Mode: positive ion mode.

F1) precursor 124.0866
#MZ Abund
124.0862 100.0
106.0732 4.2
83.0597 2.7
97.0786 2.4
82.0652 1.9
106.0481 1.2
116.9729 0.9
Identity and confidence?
Composition C6H10N3+; not identified further. Retention 6.2 min.

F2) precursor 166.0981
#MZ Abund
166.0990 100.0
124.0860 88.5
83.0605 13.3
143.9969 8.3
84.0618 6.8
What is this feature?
C8H12N3O+; most likely C8H11N3O as [M+H]+. No structure assigned. Retention 6.5 min.
Peak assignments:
  m/z 83.0605 C4H7N2+ (C4H5NO lost)
  m/z 124.0860 C6H10N3+ (C2H2O lost)
  m/z 166.0990 C8H12N3O+ precursor

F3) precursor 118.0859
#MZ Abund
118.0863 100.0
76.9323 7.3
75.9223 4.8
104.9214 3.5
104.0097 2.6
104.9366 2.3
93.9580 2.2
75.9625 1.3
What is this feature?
Tentative composition C5H12NO2+. Retention 6.2 min.

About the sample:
Source: Escherichia coli
Instrument: maXis 4G
Extract: solid-phase extraction, methanol eluate
Material: culture supernatant
Medium: tryptic soy broth
Data set: AMG Bloom Attack
